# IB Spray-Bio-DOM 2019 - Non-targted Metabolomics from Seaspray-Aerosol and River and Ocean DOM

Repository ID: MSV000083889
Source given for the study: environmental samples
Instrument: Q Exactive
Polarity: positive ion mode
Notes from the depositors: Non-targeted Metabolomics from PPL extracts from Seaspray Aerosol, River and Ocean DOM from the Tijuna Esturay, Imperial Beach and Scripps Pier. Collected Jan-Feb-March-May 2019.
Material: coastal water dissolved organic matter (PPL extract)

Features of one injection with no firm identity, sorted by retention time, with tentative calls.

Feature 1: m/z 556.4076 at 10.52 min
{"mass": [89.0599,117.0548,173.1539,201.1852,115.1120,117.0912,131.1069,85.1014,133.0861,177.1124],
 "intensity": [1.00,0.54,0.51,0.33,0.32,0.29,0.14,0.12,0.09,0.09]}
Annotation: Likely formula C27H54O10 ([M+NH4]+, ion C27H58NO10+). This scan alone may not settle the call. Confidence 0.70.
Structure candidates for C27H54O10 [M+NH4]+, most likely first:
0.37 CCCCCCCCCCOCCOCCOCCOCCOCCOCCOCCOCC(=O)OC
0.63 something else

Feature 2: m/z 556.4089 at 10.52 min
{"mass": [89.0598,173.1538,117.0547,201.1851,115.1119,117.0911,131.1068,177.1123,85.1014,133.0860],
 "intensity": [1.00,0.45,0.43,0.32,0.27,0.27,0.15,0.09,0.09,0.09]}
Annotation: Small ions: 173.1538 C10H21O2+, 131.1068 C7H15O2+, 117.0911 C6H13O2+, 117.0547 C5H9O3+, 115.1119 C7H15O+, 89.0598 C4H9O2+, 85.1014 C6H13+. Formula candidates: C26H59N3O7P+, score 0.19.

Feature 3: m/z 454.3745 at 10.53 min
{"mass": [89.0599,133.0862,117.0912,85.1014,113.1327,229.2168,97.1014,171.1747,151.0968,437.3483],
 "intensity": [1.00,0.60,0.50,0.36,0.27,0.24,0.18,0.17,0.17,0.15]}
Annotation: Neutral losses: NH3 to 437.3483. Fragments: 117.0912 C6H13O2+, 89.0599 C4H9O2+, 85.1014 C6H13+. Tentatively CCCCCCCCCCCOCCOCCOCCOCCOCCOCCO or a related isomer (C23H48O7, [M+NH4]+). Likely class: Organooxygen compounds. Confidence 0.51.

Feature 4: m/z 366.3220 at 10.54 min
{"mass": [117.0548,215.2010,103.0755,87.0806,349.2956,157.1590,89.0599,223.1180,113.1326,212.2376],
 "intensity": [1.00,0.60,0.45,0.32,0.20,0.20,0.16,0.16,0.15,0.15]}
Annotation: Neutral losses: NH3 to 349.2956. Fragment formulas: 349.2956 C19H41O5+, 157.1590 C10H21O+, 117.0548 C5H9O3+, 113.1326 C8H17+, 103.0755 C5H11O2+, 87.0806 C5H11O+. Best ion formula, uncertain: C19H44NO5+. Confidence 0.65.

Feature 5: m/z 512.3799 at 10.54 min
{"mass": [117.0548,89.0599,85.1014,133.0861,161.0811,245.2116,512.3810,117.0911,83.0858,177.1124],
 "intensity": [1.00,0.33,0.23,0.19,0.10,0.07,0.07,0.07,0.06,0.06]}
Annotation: Main product ions: 117.0548 C5H9O3+, 89.0599 C4H9O2+. [M+NH4]+ of C25H50O9; probably CCCCCCCCCCOCCOCCOCCOCCOCCOCCOCC(=O)OC or a near isomer. Likely class: Carboxylic acids and derivatives. Confidence 0.73.
Structure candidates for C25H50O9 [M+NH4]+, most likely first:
0.73 CCCCCCCCCCOCCOCCOCCOCCOCCOCCOCC(=O)OC
0.27 something else

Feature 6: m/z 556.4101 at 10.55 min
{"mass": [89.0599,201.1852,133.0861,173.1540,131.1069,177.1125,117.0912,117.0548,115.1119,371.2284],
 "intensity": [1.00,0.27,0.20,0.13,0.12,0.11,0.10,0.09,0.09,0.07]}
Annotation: Small ions: 173.1540 C10H21O2+, 131.1069 C7H15O2+, 117.0912 C6H13O2+, 117.0548 C5H9O3+, 115.1119 C7H15O+, 89.0599 C4H9O2+.

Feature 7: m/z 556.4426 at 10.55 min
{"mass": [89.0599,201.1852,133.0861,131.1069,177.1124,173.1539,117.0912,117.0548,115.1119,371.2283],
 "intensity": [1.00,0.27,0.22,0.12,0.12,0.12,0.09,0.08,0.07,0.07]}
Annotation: Likely formula C28H58O9 ([M+NH4]+, ion C28H62NO9+). Confidence 0.90.
Structure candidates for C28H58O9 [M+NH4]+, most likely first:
0.49 Octaethylene glycol monododecyl ether, CCCCCCCCCCCCOCCOCCOCCOCCOCCOCCOCCOCCO
0.51 something else

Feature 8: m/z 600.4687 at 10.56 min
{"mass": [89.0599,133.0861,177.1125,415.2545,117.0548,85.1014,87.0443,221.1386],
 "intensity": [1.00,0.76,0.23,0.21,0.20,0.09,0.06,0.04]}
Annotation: Peaks explained: 415.2545 C18H39O10+, 177.1125 C8H17O4+, 117.0548 C5H9O3+, 89.0599 C4H9O2+, 87.0443 C4H7O2+, 85.1014 C6H13+. [M+NH4]+ of C30H62O10; probably Polidocanol, CCCCCCCCCCCCOCCOCCOCCOCCOCCOCCOCCOCCOCCO or a near isomer. Likely class: Organooxygen compounds. Confidence 0.86.
Structure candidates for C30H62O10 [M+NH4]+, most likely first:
0.86 Polidocanol, CCCCCCCCCCCCOCCOCCOCCOCCOCCOCCOCCOCCOCCO
0.14 something else

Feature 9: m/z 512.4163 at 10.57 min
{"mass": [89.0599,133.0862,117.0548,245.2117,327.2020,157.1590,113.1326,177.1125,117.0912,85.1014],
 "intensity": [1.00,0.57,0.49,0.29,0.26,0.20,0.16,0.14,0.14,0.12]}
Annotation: Peaks explained: 117.0548 C5H9O3+, 89.0599 C4H9O2+. Tentatively Dodecylheptaglycol, CCCCCCCCCCCCOCCOCCOCCOCCOCCOCCOCCO or a related isomer (C26H54O8, [M+NH4]+). Likely class: Organooxygen compounds. Confidence 0.65.
Structure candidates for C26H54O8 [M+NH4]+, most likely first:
0.65 Dodecylheptaglycol, CCCCCCCCCCCCOCCOCCOCCOCCOCCOCCOCCO
0.35 something else

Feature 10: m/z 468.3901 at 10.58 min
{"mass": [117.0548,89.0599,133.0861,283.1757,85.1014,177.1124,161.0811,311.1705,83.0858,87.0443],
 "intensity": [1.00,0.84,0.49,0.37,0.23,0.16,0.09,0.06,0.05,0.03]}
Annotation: Fragment formulas: 283.1757 C12H27O7+, 161.0811 C7H13O4+, 117.0548 C5H9O3+, 85.1014 C6H13+, 83.0858 C6H11+. Likely formula C24H50O7 ([M+NH4]+, ion C24H54NO7+). Likely class: Organooxygen compounds. Confidence 0.83.
Structure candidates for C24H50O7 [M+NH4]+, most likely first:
0.34 Hexaethylene glycol monododecyl ether, CCCCCCCCCCCCOCCOCCOCCOCCOCCOCCO
0.05 CCCCCCCCCCC(C)OCCOCCOCCOCCOCCOCCO (in silico)
0.61 something else

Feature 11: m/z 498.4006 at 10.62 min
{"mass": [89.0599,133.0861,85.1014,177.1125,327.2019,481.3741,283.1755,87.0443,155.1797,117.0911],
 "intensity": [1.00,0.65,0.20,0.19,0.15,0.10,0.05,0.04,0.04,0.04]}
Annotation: Neutral losses: NH3 to 481.3741. Fragments: 481.3741 C25H53O8+, 327.2019 C14H31O8+, 283.1755 C12H27O7+, 177.1125 C8H17O4+, 89.0599 C4H9O2+, 85.1014 C6H13+. Tentatively CCCCCCCCCCCOCCOCCOCCOCCOCCOCCOCCO or a related isomer (C25H52O8, [M+NH4]+). Likely class: Organooxygen compounds. Confidence 0.55.
Structure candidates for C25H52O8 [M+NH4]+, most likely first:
0.55 CCCCCCCCCCCOCCOCCOCCOCCOCCOCCOCCO
0.45 something else

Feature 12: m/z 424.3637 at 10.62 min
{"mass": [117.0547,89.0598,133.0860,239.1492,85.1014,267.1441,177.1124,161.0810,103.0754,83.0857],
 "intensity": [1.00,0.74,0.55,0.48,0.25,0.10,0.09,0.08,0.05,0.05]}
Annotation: Assigned ions: 239.1492 C10H23O6+, 161.0810 C7H13O4+, 117.0547 C5H9O3+, 103.0754 C5H11O2+, 85.1014 C6H13+, 83.0857 C6H11+. [M+NH4]+ of C22H46O6; probably Laureth-5, CCCCCCCCCCCCOCCOCCOCCOCCOCCO or a near isomer. Likely class: Organooxygen compounds. Confidence 0.90.
Structure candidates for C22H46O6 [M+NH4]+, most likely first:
0.48 Laureth-5, CCCCCCCCCCCCOCCOCCOCCOCCOCCO
0.04 CCCCCCCC(C)CCCOCCOCCOCCOCCOCCO
0.03 CCCCCCC(C)CCCCOCCOCCOCCOCCOCCO
0.45 something else

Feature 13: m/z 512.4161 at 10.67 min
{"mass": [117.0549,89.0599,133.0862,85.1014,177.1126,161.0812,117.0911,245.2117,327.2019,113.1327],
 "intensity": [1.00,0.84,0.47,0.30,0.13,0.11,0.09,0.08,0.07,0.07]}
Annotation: Fragment formulas: 117.0549 C5H9O3+, 89.0599 C4H9O2+, 85.1014 C6H13+. Tentatively Dodecylheptaglycol, CCCCCCCCCCCCOCCOCCOCCOCCOCCOCCOCCO or a related isomer (C26H54O8, [M+NH4]+). Confidence 0.64.
Structure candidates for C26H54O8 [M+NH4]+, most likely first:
0.64 Dodecylheptaglycol, CCCCCCCCCCCCOCCOCCOCCOCCOCCOCCOCCO
0.36 something else

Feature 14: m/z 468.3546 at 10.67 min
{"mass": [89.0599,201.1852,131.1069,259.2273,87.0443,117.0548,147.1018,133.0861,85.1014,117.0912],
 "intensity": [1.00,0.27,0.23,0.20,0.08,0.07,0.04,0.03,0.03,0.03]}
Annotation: Likely formula C23H46O8 ([M+NH4]+, ion C23H50NO8+). This scan alone may not settle the call. Confidence 0.74.
Structure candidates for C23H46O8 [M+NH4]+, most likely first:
0.12 CCCCCCCCCCOCCOCCOCCOCCOCCOCC(=O)OC
0.88 something else

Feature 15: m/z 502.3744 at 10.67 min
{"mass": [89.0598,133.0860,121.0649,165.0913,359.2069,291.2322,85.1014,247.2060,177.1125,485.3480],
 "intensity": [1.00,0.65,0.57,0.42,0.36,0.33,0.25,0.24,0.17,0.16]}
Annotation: Neutral losses: NH3 to 485.3480. Main product ions: 359.2069 C18H31O7+, 165.0913 C10H13O2+, 121.0649 C8H9O+. Tentatively CCCCCCCCCc1ccc(OCCOCCOCCOCCOCCOCCO)cc1 or a related isomer (C27H48O7, [M+NH4]+). Likely class: Benzene and substituted derivatives. Confidence 0.51.
Structure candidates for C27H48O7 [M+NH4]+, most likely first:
0.21 CCCCCCC(C)(C)c1ccc(OCCOCCOCCOCCOCCOCCO)cc1
0.14 CCCCCCCCCc1ccc(OCCOCCOCCOCCOCCOCCO)cc1
0.65 something else

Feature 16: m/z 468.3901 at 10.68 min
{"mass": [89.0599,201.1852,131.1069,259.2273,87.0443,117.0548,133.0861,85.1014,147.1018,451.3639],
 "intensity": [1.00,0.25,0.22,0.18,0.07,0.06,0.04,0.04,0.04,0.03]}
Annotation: Likely formula C24H50O7 ([M+NH4]+, ion C24H54NO7+). Likely class: Organooxygen compounds. This scan alone may not settle the call. Confidence 0.89.
Structure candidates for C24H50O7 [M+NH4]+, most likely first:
0.10 CCCCCCCCOCC(C)OCC(C)OCC(C)OCC(C)OCCOCCO (in silico)
0.03 Hexaethylene glycol monododecyl ether, CCCCCCCCCCCCOCCOCCOCCOCCOCCOCCO
0.87 something else

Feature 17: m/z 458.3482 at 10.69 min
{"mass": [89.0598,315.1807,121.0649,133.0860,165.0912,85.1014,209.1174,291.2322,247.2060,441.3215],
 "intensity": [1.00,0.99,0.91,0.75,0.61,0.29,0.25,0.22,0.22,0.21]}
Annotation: Neutral losses: NH3 to 441.3215. Peaks explained: 315.1807 C16H27O6+, 165.0912 C10H13O2+, 121.0649 C8H9O+. Tentatively CCCCCCCCCc1ccc(OCCOCCOCCOCCOCCO)cc1 or a related isomer (C25H44O6, [M+NH4]+). Likely class: Benzene and substituted derivatives. Confidence 0.51.
Structure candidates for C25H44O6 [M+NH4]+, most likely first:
0.28 CCCCCCC(C)(C)c1ccc(OCCOCCOCCOCCOCCO)cc1
0.14 CCCCCCCCCc1ccc(OCCOCCOCCOCCOCCO)cc1
0.58 something else

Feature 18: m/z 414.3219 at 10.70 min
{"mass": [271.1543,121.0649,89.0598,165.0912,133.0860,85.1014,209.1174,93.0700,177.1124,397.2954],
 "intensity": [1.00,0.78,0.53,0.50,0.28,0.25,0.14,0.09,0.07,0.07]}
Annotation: Main product ions: 271.1543 C14H23O5+, 121.0649 C8H9O+. Likely formula C23H40O5 ([M+NH4]+, ion C23H44NO5+). Confidence 1.00.
Structure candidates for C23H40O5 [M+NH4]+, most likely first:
0.30 CCCCCCC(C)(C)c1ccc(OCCOCCOCCOCCO)cc1
0.70 something else

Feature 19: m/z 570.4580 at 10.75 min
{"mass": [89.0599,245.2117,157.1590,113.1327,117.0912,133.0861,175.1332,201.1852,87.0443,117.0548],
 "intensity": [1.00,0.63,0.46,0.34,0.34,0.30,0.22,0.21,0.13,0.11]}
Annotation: Assigned ions: 245.2117 C14H29O3+, 175.1332 C9H19O3+, 157.1590 C10H21O+, 117.0912 C6H13O2+, 113.1327 C8H17+, 89.0599 C4H9O2+. Tentatively CCCCCCCCCCCCOCC(C)OCCOCCOCCOCCOCCOCCOCCO or a related isomer (C29H60O9, [M+NH4]+). Likely class: Organooxygen compounds. Confidence 0.50.

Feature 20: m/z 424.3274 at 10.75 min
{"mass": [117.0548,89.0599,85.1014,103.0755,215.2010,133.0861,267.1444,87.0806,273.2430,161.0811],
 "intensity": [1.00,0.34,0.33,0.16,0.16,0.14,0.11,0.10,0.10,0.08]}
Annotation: Assigned ions: 117.0548 C5H9O3+, 89.0599 C4H9O2+, 85.1014 C6H13+. [M+NH4]+ of C21H42O7; probably CCCCCCCCCCOCCOCCOCCOCCOCC(=O)OC or a near isomer. Likely class: Carboxylic acids and derivatives. Confidence 0.71.
Structure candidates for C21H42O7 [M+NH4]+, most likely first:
0.71 CCCCCCCCCCOCCOCCOCCOCCOCC(=O)OC
0.29 something else

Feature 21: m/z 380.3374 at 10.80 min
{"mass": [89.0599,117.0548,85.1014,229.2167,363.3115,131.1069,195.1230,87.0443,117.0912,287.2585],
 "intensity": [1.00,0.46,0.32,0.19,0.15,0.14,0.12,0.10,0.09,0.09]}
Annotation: Neutral losses: NH3 to 363.3115. Fragments: 117.0548 C5H9O3+, 85.1014 C6H13+. [M+NH4]+ of C20H42O5; probably 3,6,9,12-Tetraoxatetracosan-1-ol, CCCCCCCCCCCCOCCOCCOCCOCCO or a near isomer. Likely class: Organooxygen compounds. Confidence 0.89.
Structure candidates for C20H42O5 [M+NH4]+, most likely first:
0.32 3,6,9,12-Tetraoxatetracosan-1-ol, CCCCCCCCCCCCOCCOCCOCCOCCO
0.07 CCCCCCCCCCOCCOCCOCC(C)OCC(C)O (in silico)
0.61 something else

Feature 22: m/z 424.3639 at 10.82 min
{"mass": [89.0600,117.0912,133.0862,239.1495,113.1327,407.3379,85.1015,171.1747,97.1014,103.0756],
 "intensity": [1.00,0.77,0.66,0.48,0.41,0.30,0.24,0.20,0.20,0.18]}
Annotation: Neutral losses: NH3 to 407.3379. Fragment formulas: 407.3379 C22H47O6+, 239.1495 C10H23O6+, 117.0912 C6H13O2+, 113.1327 C8H17+. [M+NH4]+ of C22H46O6; probably Laureth-5, CCCCCCCCCCCCOCCOCCOCCOCCOCCO or a near isomer. Likely class: Organooxygen compounds. Confidence 0.80.
Structure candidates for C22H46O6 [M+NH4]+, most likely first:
0.25 Laureth-5, CCCCCCCCCCCCOCCOCCOCCOCCOCCO
0.75 something else

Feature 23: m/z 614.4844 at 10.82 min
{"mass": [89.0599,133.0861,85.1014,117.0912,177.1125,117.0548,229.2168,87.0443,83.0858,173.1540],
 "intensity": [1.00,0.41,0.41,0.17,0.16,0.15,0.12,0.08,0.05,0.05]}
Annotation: Assigned ions: 177.1125 C8H17O4+, 117.0912 C6H13O2+, 89.0599 C4H9O2+, 85.1014 C6H13+. Likely formula C31H64O10 ([M+NH4]+, ion C31H68NO10+). Likely class: Organooxygen compounds. Confidence 0.98.
Structure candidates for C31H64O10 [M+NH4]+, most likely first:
0.18 CCCCCCCCCCOCCOCCOCCOCCOCCOCCOCCOCCOCCOC(C)C
0.82 something else

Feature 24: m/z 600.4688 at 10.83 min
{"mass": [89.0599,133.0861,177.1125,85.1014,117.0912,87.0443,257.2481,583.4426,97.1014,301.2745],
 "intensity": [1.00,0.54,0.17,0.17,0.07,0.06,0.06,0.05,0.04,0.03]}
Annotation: Fragments: 177.1125 C8H17O4+, 117.0912 C6H13O2+, 89.0599 C4H9O2+, 85.1014 C6H13+. Tentatively CCCCCCCCCCOCC(C)OCC(C)OCCOCCOCCOCCOCCOCCOCCO or a related isomer (C30H62O10, [M+NH4]+). Likely class: Organooxygen compounds. Confidence 0.50.
Structure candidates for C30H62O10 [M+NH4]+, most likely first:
0.50 CCCCCCCCCCOCC(C)OCC(C)OCCOCCOCCOCCOCCOCCOCCO
0.03 Polidocanol, CCCCCCCCCCCCOCCOCCOCCOCCOCCOCCOCCOCCOCCO
0.47 something else

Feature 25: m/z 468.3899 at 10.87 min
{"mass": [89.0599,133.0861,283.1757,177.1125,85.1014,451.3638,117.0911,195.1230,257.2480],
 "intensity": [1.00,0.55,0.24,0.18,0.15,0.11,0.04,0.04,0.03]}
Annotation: Neutral losses: NH3 to 451.3638. Peaks explained: 451.3638 C24H51O7+, 283.1757 C12H27O7+, 85.1014 C6H13+. Likely formula C24H50O7 ([M+NH4]+, ion C24H54NO7+). Confidence 0.83.
Structure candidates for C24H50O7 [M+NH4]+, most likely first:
0.38 Hexaethylene glycol monododecyl ether, CCCCCCCCCCCCOCCOCCOCCOCCOCCOCCO
0.05 CCCCCCCCCCC(C)OCCOCCOCCOCCOCCOCCO (in silico)
0.57 something else

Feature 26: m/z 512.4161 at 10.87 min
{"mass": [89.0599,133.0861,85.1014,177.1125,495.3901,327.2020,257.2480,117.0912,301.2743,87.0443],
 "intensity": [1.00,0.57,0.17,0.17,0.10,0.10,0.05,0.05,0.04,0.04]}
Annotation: Neutral losses: NH3 to 495.3901. Fragments: 177.1125 C8H17O4+, 89.0599 C4H9O2+, 85.1014 C6H13+. [M+NH4]+ of C26H54O8; probably Dodecylheptaglycol, CCCCCCCCCCCCOCCOCCOCCOCCOCCOCCOCCO or a near isomer. Likely class: Organooxygen compounds. Confidence 0.70.
Structure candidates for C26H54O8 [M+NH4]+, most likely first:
0.70 Dodecylheptaglycol, CCCCCCCCCCCCOCCOCCOCCOCCOCCOCCOCCO
0.30 something else

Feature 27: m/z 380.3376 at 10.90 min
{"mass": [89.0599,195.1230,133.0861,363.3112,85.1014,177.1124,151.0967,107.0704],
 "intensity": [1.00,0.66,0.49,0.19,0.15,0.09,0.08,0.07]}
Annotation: Neutral losses: NH3 to 363.3112. Assigned ions: 363.3112 C20H43O5+, 195.1230 C8H19O5+, 151.0967 C6H15O4+, 85.1014 C6H13+. [M+NH4]+ of C20H42O5; probably 3,6,9,12-Tetraoxatetracosan-1-ol, CCCCCCCCCCCCOCCOCCOCCOCCO or a near isomer. Likely class: Organooxygen compounds. Confidence 0.83.
Structure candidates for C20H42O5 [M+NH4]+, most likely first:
0.83 3,6,9,12-Tetraoxatetracosan-1-ol, CCCCCCCCCCCCOCCOCCOCCOCCO
0.06 2-[2-[2-[2-(3-methylundecoxy)ethoxy]ethoxy]ethoxy]ethanol, CCCCCCCCC(C)CCOCCOCCOCCOCCO
0.11 something else

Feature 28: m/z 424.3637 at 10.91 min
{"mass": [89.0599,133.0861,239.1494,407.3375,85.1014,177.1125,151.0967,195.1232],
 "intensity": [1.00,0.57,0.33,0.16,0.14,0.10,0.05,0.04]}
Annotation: Neutral losses: NH3 to 407.3375. Main product ions: 407.3375 C22H47O6+, 239.1494 C10H23O6+, 85.1014 C6H13+. [M+NH4]+ of C22H46O6; probably Laureth-5, CCCCCCCCCCCCOCCOCCOCCOCCOCCO or a near isomer. Confidence 0.82.
Structure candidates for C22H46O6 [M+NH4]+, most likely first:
0.82 Laureth-5, CCCCCCCCCCCCOCCOCCOCCOCCOCCO
0.18 something else

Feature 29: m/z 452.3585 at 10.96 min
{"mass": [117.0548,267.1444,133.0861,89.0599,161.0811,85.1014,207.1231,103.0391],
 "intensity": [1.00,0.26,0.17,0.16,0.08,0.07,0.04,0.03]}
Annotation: Assigned ions: 267.1444 C11H23O7+, 161.0811 C7H13O4+, 117.0548 C5H9O3+, 89.0599 C4H9O2+, 85.1014 C6H13+. Tentatively CCCCCCCCCCCCOCCOCCOCCOCCOCC(=O)OC or a related isomer (C23H46O7, [M+NH4]+). Likely class: Carboxylic acids and derivatives. Confidence 0.60.
Structure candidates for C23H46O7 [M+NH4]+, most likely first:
0.60 CCCCCCCCCCCCOCCOCCOCCOCCOCC(=O)OC
0.40 something else

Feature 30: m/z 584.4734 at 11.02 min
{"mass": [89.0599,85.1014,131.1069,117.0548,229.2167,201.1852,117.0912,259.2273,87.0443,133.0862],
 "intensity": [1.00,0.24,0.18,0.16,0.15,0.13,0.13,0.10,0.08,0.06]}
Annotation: Main product ions: 131.1069 C7H15O2+, 89.0599 C4H9O2+, 85.1014 C6H13+. Tentatively CCCCCCCCCCCCCCOCCOCCOCCOCCOCCOCCOCCOCCO or a related isomer (C30H62O9, [M+NH4]+). Likely class: Organooxygen compounds. Confidence 0.50.

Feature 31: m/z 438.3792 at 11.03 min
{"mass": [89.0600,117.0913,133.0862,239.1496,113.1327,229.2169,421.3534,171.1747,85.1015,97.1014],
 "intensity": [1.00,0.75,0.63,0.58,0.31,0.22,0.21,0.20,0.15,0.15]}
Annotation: Neutral losses: NH3 to 421.3534. Main product ions: 239.1496 C10H23O6+, 117.0913 C6H13O2+. Tentatively 2-[2-[2-[2-(2-tridecoxyethoxy)ethoxy]ethoxy]ethoxy]ethanol, CCCCCCCCCCCCCOCCOCCOCCOCCOCCO or a related isomer (C23H48O6, [M+NH4]+). Likely class: Organooxygen compounds. Confidence 0.52.
Structure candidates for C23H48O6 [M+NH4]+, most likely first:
0.29 2-[2-[2-[2-(2-tridecoxyethoxy)ethoxy]ethoxy]ethoxy]ethanol, CCCCCCCCCCCCCOCCOCCOCCOCCOCCO
0.71 something else

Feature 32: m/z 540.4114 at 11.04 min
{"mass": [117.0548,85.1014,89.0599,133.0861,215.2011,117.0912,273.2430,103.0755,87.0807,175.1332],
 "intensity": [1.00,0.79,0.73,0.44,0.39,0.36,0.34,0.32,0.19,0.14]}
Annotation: Fragments: 273.2430 C16H33O3+, 215.2011 C13H27O2+, 117.0912 C6H13O2+, 117.0548 C5H9O3+, 89.0599 C4H9O2+, 85.1014 C6H13+. Tentatively CCCCCCCCCCCCOCCOCCOCCOCCOCCOCCOCC(=O)OC or a related isomer (C27H54O9, [M+NH4]+). Confidence 0.51.
Structure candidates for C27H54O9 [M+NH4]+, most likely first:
0.41 CCCCCCCCCCCCOCCOCCOCCOCCOCCOCCOCC(=O)OC
0.04 CCCCCCCCCCOCCOCCOCCOCCOCCOCCOCCC(=O)OCC
0.55 something else

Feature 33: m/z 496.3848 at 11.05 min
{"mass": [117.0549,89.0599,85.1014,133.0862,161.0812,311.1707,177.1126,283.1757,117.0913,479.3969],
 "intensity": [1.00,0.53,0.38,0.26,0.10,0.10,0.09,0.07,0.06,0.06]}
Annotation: Main product ions: 311.1707 C13H27O8+, 177.1126 C8H17O4+, 161.0812 C7H13O4+, 117.0549 C5H9O3+, 89.0599 C4H9O2+, 85.1014 C6H13+. [M+NH4]+ of C25H50O8; probably CCCCCCCCCCCCOCCOCCOCCOCCOCCOCC(=O)OC or a near isomer. Confidence 0.73.
Structure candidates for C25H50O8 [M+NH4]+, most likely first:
0.73 CCCCCCCCCCCCOCCOCCOCCOCCOCCOCC(=O)OC
0.27 something else

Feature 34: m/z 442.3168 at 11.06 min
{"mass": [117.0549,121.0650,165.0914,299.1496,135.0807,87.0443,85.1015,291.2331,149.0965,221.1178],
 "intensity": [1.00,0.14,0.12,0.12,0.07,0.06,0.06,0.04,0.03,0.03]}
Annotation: Main product ions: 165.0914 C10H13O2+, 121.0650 C8H9O+, 117.0549 C5H9O3+. Tentatively CCCCCCCCCc1ccc(OCCOCCOCCOCC(=O)OC)cc1 or a related isomer (C24H40O6, [M+NH4]+). Likely class: Phenol ethers. Confidence 0.52.
Structure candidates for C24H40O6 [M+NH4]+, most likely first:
0.43 CCCCCCCCCc1ccc(OCCOCCOCCOCC(=O)OC)cc1
0.04 CCCCCCC(C)(C)c1ccc(OCCOCCOCCOCC(=O)OC)cc1 (in silico)
0.53 something else
